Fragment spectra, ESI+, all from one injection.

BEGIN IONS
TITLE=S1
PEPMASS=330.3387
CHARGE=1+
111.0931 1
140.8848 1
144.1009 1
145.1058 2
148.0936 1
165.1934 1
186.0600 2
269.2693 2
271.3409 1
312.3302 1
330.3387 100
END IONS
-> The ion is C20H44NO2+. A better scan would help confirm this. RT = 0.0 min

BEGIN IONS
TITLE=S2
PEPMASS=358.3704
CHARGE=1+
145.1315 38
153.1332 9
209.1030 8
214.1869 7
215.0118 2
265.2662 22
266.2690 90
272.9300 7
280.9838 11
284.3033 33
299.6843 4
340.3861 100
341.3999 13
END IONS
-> Ion formula probably C22H48NO2+. A better scan would help confirm this. Some main peaks are unassigned, so the spectrum may be mixed. RT = 0.1 min

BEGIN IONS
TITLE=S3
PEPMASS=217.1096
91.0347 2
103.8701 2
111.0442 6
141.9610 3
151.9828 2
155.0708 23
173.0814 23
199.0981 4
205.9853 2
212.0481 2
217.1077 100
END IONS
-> Precursor loses H2O to 199.0981. Fragments with one fitting formula: 155.0708 C8H11O3+. No confident formula. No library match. RT = 0.1 min

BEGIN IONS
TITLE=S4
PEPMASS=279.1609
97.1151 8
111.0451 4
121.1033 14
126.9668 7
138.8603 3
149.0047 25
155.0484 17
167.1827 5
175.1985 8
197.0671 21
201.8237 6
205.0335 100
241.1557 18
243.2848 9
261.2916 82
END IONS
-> Ion formula probably C16H23O4+. A better scan would help confirm this. Some main peaks are unassigned, so the spectrum may be mixed. RT = 0.2 min

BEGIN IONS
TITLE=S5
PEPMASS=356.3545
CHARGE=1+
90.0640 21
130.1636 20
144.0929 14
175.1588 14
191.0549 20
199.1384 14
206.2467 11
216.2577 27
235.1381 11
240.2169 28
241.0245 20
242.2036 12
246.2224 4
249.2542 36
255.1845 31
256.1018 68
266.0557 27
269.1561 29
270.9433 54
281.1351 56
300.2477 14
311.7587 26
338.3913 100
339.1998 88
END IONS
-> Ion formula probably C22H46NO2+. Some main peaks are unassigned, so the spectrum may be mixed. RT = 0.2 min

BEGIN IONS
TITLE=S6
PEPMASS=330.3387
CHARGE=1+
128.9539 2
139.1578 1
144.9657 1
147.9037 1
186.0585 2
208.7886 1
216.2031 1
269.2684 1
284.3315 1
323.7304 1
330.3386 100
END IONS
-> Ion formula probably C20H44NO2+. RT = 0.2 min

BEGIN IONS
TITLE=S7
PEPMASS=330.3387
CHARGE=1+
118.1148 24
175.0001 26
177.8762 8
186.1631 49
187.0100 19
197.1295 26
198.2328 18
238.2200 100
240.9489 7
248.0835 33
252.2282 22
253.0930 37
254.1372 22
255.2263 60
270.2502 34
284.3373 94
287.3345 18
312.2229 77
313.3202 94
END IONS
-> Ion formula probably C20H44NO2+. Some main peaks are unassigned, so the spectrum may be mixed. RT = 0.2 min

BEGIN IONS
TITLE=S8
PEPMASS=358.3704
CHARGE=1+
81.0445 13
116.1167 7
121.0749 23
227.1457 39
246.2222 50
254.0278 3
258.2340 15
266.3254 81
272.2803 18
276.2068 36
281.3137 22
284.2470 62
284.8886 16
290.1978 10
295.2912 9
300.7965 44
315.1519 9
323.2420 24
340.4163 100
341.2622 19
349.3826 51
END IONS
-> Ion formula probably C22H48NO2+. A better scan would help confirm this. Some main peaks are unassigned, so the spectrum may be mixed. RT = 0.3 min

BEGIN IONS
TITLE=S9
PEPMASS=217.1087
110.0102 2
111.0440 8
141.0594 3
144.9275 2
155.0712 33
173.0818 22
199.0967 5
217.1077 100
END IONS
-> Fragments with one fitting formula: 173.0818 C8H13O4+, 155.0712 C8H11O3+. Ranked ion formulas (unconfirmed): C10H17O5+ (score 0.46, explains 52%). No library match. RT = 0.3 min

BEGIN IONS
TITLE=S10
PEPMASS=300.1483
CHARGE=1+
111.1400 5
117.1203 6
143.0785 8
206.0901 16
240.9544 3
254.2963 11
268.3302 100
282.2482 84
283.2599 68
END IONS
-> Ion formula probably C14H23ClN3O2+. A better scan would help confirm this. Some main peaks are unassigned, so the spectrum may be mixed. RT = 0.4 min

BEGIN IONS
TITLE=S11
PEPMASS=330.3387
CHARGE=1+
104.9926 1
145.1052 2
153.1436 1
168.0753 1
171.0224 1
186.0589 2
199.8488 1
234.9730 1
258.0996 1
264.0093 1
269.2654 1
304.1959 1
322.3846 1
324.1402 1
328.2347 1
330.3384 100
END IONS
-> Ion formula probably C20H44NO2+. A better scan would help confirm this. RT = 0.4 min

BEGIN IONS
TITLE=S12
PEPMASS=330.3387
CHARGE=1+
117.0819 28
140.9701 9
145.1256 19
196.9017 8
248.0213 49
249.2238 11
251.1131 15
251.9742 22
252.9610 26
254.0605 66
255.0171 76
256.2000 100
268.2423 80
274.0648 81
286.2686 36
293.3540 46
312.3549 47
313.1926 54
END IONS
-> Ion formula probably C20H44NO2+. Some main peaks are unassigned, so the spectrum may be mixed. RT = 0.4 min

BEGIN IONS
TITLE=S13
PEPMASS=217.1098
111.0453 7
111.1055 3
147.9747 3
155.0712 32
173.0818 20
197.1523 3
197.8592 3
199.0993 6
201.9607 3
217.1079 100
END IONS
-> Precursor loses H2O to 199.0993. Fragments with one fitting formula: 173.0818 C8H13O4+, 155.0712 C8H11O3+. No confident formula. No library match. RT = 0.5 min

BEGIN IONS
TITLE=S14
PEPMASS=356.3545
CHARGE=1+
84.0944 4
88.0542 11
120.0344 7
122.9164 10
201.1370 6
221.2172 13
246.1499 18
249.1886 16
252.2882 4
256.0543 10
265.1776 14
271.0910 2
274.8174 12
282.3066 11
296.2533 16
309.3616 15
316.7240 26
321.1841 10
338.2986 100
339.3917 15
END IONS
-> Ion formula probably C22H46NO2+. Some main peaks are unassigned, so the spectrum may be mixed. RT = 0.6 min

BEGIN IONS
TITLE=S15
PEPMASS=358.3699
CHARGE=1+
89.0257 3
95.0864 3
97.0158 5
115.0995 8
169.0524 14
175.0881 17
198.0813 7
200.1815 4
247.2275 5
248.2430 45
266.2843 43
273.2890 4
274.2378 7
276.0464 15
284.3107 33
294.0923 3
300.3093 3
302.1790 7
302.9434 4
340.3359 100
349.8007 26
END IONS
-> The ion is C22H48NO2+. Some main peaks are unassigned, so the spectrum may be mixed. RT = 0.6 min

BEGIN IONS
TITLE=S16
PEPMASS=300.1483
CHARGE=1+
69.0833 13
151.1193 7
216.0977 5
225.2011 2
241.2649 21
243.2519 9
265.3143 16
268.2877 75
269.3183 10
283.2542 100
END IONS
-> Ion formula probably C14H23ClN3O2+. A better scan would help confirm this. Some main peaks are unassigned, so the spectrum may be mixed. RT = 0.7 min

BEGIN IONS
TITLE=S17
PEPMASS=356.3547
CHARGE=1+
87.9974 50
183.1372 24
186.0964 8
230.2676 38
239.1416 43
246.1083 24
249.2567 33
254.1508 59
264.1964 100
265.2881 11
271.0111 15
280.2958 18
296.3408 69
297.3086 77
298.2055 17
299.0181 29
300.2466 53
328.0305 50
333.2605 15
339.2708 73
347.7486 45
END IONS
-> The ion is C22H46NO2+. A better scan would help confirm this. Some main peaks are unassigned, so the spectrum may be mixed. RT = 0.8 min

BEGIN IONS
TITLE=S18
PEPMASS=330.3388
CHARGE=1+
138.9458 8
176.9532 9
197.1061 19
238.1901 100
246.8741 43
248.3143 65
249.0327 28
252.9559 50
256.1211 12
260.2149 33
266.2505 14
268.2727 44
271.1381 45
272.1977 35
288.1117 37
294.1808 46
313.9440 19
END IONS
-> Ion formula probably C20H44NO2+. A better scan would help confirm this. Some main peaks are unassigned, so the spectrum may be mixed. RT = 0.8 min

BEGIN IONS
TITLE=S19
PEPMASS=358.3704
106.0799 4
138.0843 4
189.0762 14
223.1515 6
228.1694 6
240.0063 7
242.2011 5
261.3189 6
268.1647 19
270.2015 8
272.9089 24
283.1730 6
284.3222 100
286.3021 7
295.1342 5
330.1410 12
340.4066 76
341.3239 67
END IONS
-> Ion formula probably C22H48NO2+. A better scan would help confirm this. Some main peaks are unassigned, so the spectrum may be mixed. RT = 0.8 min

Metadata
Sample origin: Homo sapiens
Acquired on: LTQ Orbitrap Velos
Sample: material: cells; strain: HEK293T; time: 48 h; treatment: GFP plasmid
Project: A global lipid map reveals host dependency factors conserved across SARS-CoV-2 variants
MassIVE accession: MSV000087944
